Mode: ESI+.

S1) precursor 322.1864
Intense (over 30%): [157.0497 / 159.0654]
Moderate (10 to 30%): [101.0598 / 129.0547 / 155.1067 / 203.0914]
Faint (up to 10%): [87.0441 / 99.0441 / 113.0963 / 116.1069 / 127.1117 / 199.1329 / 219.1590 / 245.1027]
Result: Fragments: 203.0914 C9H15O5+, 159.0654 C7H11O4+, 157.0497 C7H9O4+, 155.1067 C9H15O2+. Ion C14H28NO7+, likely [M+NH4]+ of C14H24O7; structure open. tR 6.8 min.

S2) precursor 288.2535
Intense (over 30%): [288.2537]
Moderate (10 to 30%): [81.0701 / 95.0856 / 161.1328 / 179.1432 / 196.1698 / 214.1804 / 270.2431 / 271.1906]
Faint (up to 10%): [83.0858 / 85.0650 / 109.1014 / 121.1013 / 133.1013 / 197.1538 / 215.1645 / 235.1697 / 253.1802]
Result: Neutral losses: H2O to 270.2431. Fragment formulas: 214.1804 C12H24NO2+, 95.0856 C7H11+. Ion C16H34NO3+, likely [M+H]+ of C16H33NO3; structure open. tR 6.8 min.

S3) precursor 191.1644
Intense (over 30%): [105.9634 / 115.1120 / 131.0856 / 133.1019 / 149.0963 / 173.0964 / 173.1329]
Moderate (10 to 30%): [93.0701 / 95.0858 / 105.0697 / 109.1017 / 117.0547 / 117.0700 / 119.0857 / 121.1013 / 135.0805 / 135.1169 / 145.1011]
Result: Assigned ions: 115.1120 C7H15O+, 95.0858 C7H11+. Tentative composition C10H23O3+. tR 6.8 min.

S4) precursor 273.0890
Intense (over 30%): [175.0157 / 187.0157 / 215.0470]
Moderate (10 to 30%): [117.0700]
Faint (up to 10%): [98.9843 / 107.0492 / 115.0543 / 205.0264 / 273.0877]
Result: Main product ions: 215.0470 C9H12O4P+, 187.0157 C7H8O4P+, 175.0157 C6H8O4P+, 117.0700 C9H9+, 115.0543 C9H7+, 98.9843 H4O4P+. Tentative composition C12H18O5P+. tR 6.8 min.

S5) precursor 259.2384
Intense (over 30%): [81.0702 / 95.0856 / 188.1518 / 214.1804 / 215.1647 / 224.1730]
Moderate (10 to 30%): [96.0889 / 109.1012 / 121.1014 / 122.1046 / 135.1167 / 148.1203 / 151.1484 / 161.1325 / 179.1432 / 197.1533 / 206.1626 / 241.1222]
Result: Neutral losses: C2H7N to 214.1804. Small ions: 109.1012 C8H13+, 95.0856 C7H11+, 81.0702 C6H9+. tR 6.9 min.

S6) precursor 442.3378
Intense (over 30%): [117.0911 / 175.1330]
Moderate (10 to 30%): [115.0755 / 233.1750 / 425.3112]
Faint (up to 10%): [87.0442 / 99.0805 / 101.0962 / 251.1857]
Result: Neutral losses: NH3 to 425.3112. Peaks explained: 425.3112 C21H45O8+, 233.1750 C12H25O4+, 175.1330 C9H19O3+, 117.0911 C6H13O2+, 115.0755 C6H11O2+, 87.0442 C4H7O2+. Likely PPG (7), CC(O)COC(C)COC(C)COC(C)COC(C)COC(C)COC(C)CO (C21H44O8, [M+NH4]+). Class: Organooxygen compounds. tR 7.0 min.
Candidates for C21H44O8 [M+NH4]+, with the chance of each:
  76% PPG (7), CC(O)COC(C)COC(C)COC(C)COC(C)COC(C)COC(C)CO
  4% CC(O)COCC(C)OCC(C)OCC(C)OCC(C)OCC(C)OCC(C)O
  20% none of these

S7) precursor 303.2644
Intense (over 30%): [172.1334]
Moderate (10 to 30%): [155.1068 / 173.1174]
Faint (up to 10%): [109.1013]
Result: Candidate ion formulas, none certain: C16H35N2O3+ (score 0.87, explains 93%). The first would be C16H34N2O3 as [M+H]+. Under C16H35N2O3+: assigned ions: 173.1174 C9H17O3+, 172.1334 C9H18NO2+. tR 7.0 min.

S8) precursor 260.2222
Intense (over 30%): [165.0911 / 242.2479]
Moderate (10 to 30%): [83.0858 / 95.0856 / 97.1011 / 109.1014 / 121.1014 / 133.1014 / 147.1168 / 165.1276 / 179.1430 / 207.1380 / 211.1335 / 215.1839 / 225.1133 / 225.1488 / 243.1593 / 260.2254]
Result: Tentative composition C14H30NO3+. This spectrum alone may not be enough to confirm it. tR 7.0 min.

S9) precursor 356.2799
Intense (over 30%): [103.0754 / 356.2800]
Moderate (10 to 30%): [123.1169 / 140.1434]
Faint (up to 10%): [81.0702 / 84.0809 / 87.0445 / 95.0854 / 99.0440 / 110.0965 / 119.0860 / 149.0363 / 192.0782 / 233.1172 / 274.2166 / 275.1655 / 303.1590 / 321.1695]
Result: Fragments: 140.1434 C9H18N+, 123.1169 C9H15+, 103.0754 C5H11O2+, 81.0702 C6H9+. Ion C20H38NO4+, likely [M+H]+ of C20H37NO4; structure open. tR 7.1 min.

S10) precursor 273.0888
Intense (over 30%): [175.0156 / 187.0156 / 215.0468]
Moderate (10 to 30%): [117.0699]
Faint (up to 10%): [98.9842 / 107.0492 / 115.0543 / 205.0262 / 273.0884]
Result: Fragment formulas: 215.0468 C9H12O4P+, 187.0156 C7H8O4P+, 175.0156 C6H8O4P+, 117.0699 C9H9+. Tentative composition C12H18O5P+. tR 7.3 min.

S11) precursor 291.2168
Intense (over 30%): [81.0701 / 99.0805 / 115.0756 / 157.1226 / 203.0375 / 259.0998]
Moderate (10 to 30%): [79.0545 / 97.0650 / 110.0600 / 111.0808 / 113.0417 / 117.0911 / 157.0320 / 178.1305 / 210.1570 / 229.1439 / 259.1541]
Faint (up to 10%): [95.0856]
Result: Peaks explained: 229.1439 C12H21O4+, 157.1226 C9H17O2+, 115.0756 C6H11O2+, 99.0805 C6H11O+, 97.0650 C6H9O+, 81.0701 C6H9+. Tentative composition C15H31O5+. tR 7.3 min.
Candidates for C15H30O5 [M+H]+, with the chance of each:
  29% C=CCOCC(CC)(CO)COCC(CC)(CO)CO
  71% none of these

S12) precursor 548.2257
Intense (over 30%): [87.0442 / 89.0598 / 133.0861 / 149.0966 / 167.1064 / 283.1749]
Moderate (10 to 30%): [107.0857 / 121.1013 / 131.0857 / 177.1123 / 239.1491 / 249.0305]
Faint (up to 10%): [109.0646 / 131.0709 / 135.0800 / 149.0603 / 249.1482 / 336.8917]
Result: Small ions: 149.0966 C10H13O+, 89.0598 C4H9O2+, 87.0442 C4H7O2+. Candidate ion formulas, none certain: C29H35NNaO8+ (score 0.41, explains 89%). tR 7.4 min.

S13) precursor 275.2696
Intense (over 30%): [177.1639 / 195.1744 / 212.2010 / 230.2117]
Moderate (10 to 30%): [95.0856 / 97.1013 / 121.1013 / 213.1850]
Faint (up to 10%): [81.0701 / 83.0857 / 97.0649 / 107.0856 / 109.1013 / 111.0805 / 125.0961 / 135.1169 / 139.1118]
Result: Neutral losses: C2H7N to 230.2117. Small ions: 97.1013 C7H13+, 83.0857 C6H11+. Candidate ion formulas, none certain: C15H35N2O2+ (score 0.15, explains 76%). tR 7.4 min.

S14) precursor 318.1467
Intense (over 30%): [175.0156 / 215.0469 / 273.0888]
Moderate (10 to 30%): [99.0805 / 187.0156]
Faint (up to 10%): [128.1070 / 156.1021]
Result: Neutral losses: C2H7N to 273.0888. Small ions: 156.1021 C8H14NO2+, 128.1070 C7H14NO+, 99.0805 C6H11O+. Candidate ion formulas, none certain: C14H25NO5P+ (score 0.78, explains 98%); C19H21NNaO2+ (score 0.10, explains 98%). The first would be C14H24NO5P as [M+H]+. tR 7.5 min.

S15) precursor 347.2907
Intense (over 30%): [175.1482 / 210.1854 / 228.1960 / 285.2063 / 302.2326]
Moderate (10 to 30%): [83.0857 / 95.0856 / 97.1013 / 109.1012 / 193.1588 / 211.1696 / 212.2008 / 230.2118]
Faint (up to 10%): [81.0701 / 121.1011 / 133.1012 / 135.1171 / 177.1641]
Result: Neutral losses: C2H7N to 302.2326. Small ions: 109.1012 C8H13+, 97.1013 C7H13+, 95.0856 C7H11+. Candidate ion formulas, none certain: C18H39N2O4+ (score 0.24, explains 74%). tR 7.5 min.

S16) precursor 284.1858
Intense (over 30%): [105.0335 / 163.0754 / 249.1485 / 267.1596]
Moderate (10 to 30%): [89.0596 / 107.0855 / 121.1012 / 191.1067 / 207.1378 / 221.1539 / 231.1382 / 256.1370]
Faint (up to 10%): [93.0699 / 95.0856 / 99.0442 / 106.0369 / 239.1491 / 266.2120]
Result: Neutral losses: NH3 to 267.1596, H2O + NH3 to 249.1485. Peaks explained: 267.1596 C15H23O4+, 249.1485 C15H21O3+, 105.0335 C7H5O+. Ion C15H26NO4+, likely [M+NH4]+ of C15H22O4; structure open. tR 7.5 min.

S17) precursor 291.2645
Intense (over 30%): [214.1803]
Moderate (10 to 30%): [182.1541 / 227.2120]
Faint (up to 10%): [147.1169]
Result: Candidate ion formulas, none certain: C15H35N2O3+ (score 0.22, explains 73%). tR 7.5 min.

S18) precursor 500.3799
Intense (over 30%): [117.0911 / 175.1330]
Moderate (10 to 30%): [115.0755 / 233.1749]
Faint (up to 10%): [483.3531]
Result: Fragment formulas: 233.1749 C12H25O4+, 175.1330 C9H19O3+, 117.0911 C6H13O2+, 115.0755 C6H11O2+. Likely PPG (8), CC(O)COC(C)COC(C)COC(C)COC(C)COC(C)COC(C)COC(C)CO (C24H50O9, [M+NH4]+). Class: Organooxygen compounds. tR 7.6 min.
Candidates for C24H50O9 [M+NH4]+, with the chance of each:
  77% PPG (8), CC(O)COC(C)COC(C)COC(C)COC(C)COC(C)COC(C)COC(C)CO
  5% OCCCOCCCOCCCOCCCOCCCOCCCOCCCOCCCO
  4% CC(O)COC(C)COC(C)COC(C)COCC(C)OCC(C)OCC(C)OCC(C)O
  14% none of these

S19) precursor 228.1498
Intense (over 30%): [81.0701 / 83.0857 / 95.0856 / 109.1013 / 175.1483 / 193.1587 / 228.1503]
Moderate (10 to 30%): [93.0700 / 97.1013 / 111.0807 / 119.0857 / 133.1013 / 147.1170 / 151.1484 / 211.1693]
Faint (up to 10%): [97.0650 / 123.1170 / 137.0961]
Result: Assigned ions: 119.0857 C9H11+, 109.1013 C8H13+, 97.1013 C7H13+, 95.0856 C7H11+, 83.0857 C6H11+, 81.0701 C6H9+. Tentative composition C14H18N3+. tR 7.7 min.

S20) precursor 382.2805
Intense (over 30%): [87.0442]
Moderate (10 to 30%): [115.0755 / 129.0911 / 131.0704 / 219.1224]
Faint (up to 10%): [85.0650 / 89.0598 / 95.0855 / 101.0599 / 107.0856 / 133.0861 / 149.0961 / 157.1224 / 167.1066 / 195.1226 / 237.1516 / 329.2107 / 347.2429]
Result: Candidate ion formulas, none certain: C18H40NO7+ (score 0.59, explains 85%). The first would be C18H36O7 as [M+NH4]+. Under C18H40NO7+: peaks explained: 129.0911 C7H13O2+, 87.0442 C4H7O2+. tR 7.8 min.

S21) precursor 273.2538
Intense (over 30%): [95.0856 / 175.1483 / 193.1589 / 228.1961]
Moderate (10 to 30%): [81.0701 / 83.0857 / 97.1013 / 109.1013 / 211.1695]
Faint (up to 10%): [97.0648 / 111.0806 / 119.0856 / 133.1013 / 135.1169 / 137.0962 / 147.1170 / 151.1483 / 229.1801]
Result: Neutral losses: C2H7N to 228.1961. Small ions: 109.1013 C8H13+, 97.1013 C7H13+, 95.0856 C7H11+. Candidate ion formulas, none certain: C15H33N2O2+ (score 0.15, explains 69%). tR 7.9 min.

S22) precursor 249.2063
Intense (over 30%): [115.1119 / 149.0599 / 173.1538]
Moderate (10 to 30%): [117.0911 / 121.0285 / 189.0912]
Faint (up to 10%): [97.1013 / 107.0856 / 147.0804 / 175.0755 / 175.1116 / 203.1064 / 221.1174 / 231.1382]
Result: Fragment formulas: 173.1538 C10H21O2+, 115.1119 C7H15O+. Ion C13H29O4+, likely [M+H]+ of C13H28O4; structure open. tR 8.0 min.

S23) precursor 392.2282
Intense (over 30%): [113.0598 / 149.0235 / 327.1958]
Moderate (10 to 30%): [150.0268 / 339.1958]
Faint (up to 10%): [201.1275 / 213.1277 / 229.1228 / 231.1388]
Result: Main product ions: 201.1275 C14H17O+, 149.0235 C8H5O3+, 113.0598 C6H9O2+. Tentatively C=C(C)C(=O)OCCOCCOCCOCCOCCOC(=O)C(=C)C (C18H30O8, [M+NH4]+). tR 8.0 min.
Candidates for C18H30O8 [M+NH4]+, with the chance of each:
  67% C=C(C)C(=O)OCCOCCOCCOCCOCCOC(=O)C(=C)C
  33% none of these

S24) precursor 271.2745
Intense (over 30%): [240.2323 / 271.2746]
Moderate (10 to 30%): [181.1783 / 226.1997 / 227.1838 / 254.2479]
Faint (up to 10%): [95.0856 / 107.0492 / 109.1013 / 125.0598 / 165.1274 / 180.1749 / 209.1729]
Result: Neutral losses: NH3 to 254.2479, CH5N to 240.2323. [M+H]+ of C16H34N2O; a weak lead is N-[3-(methylamino)propyl]dodecanamide, CCCCCCCCCCCC(=O)NCCCNC or something close to it. A better scan would help confirm this. tR 8.0 min.
Candidates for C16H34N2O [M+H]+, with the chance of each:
  61% N-[3-(methylamino)propyl]dodecanamide, CCCCCCCCCCCC(=O)NCCCNC
  39% none of these

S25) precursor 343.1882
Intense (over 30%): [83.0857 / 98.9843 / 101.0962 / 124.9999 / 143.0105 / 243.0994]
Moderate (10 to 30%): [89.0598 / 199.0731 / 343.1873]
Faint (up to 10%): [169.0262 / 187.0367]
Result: Fragment formulas: 243.0994 C8H20O6P+, 143.0105 C2H8O5P+, 98.9843 H4O4P+. Tentatively bis(2-butoxyethyl) 2-hydroxyethyl phosphate, CCCCOCCOP(=O)(OCCO)OCCOCCCC (C14H31O7P, [M+H]+). Class: Organic phosphoric acids and derivatives. tR 8.0 min.
Candidates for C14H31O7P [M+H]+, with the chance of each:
  63% bis(2-butoxyethyl) 2-hydroxyethyl phosphate, CCCCOCCOP(=O)(OCCO)OCCOCCCC
  5% CCCCOCCOCCOP(=O)(O)OCCOCCCC (in silico)
  32% none of these

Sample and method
Source given for the study: Ocean Environmental Samples
MS platform: Q Exactive
Method: Q Exactive LC-MS
Study: 220420 PlumesBlooms EnvMetabOrbi
MassIVE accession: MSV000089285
